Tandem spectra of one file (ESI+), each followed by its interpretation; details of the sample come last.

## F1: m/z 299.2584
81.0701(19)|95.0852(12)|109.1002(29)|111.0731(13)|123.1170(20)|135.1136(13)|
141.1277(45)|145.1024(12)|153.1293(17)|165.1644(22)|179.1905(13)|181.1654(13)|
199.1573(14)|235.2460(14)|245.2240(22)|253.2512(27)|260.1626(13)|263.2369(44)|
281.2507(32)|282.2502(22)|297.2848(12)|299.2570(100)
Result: Composition C18H35O3+; not identified further. Retention time: 471 s.

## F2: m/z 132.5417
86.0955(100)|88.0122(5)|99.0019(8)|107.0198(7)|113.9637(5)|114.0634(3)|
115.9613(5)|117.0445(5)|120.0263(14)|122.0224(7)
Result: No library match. No formula scored well. Retention time: 45 s.

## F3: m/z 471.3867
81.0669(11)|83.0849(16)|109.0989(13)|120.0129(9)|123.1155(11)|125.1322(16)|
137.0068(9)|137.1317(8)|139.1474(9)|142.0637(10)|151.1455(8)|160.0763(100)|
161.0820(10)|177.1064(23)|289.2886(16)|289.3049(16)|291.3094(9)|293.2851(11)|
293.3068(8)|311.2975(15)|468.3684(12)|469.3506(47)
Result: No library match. No formula scored well. Small ions: 139.1474 C10H19+, 137.1317 C10H17+, 125.1322 C9H17+, 83.0849 C6H11+. Retention time: 493 s.

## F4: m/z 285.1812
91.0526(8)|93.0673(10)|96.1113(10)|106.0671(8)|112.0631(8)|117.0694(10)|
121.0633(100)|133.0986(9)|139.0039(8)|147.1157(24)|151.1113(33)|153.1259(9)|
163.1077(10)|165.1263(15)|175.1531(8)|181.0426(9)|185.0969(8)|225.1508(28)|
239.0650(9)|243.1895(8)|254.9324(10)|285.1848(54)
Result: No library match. No formula scored well. Small ions: 163.1077 C6H15N2O3+, 117.0694 C9H9+. Retention time: 273 s.

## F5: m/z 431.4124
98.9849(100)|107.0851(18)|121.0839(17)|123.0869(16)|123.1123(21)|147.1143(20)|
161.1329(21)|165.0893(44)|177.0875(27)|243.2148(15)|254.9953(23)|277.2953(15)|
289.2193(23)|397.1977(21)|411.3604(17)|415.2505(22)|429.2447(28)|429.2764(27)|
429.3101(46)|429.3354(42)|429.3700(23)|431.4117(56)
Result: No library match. No formula scored well. Small ions: 161.1329 C12H17+, 107.0851 C8H11+. Retention time: 602 s.

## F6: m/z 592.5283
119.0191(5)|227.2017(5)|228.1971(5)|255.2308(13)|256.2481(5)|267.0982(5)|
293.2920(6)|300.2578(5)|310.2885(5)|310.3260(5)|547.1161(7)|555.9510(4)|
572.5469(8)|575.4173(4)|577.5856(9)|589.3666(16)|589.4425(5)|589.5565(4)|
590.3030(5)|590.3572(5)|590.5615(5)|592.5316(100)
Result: Ion formula probably C37H70NO4+. This scan alone may not settle the call. Retention time: 586 s.

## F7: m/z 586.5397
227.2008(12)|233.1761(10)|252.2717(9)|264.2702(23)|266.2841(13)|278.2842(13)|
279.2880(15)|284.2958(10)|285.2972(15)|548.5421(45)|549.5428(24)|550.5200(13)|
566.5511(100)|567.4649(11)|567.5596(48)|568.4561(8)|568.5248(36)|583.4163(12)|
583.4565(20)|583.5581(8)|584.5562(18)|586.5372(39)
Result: Ion formula probably C35H72NO5+. Some main peaks are unassigned, so the spectrum may be mixed. Retention time: 545 s.

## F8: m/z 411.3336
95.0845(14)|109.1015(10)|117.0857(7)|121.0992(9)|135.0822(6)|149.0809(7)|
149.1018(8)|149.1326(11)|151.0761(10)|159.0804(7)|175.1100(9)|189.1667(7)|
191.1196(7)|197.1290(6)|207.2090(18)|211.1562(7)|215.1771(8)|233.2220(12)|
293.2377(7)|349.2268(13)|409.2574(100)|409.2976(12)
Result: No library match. No formula scored well. Small ions: 149.1326 C11H17+, 109.1015 C8H13+. Retention time: 437 s.

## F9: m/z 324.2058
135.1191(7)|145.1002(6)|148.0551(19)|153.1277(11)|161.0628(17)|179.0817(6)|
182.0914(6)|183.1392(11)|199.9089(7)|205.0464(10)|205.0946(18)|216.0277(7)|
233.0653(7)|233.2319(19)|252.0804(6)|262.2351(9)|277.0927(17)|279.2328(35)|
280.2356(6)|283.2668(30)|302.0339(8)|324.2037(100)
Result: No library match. No formula scored well. Small ions: 153.1277 C10H17O+, 145.1002 C11H13+. Retention time: 458 s.

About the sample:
Organism or sample type: Homo sapiens
Instrument: maXis
Study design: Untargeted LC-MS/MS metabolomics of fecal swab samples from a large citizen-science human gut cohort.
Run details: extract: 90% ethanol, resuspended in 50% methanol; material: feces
Study: AmericanGut3K dataset
Accession: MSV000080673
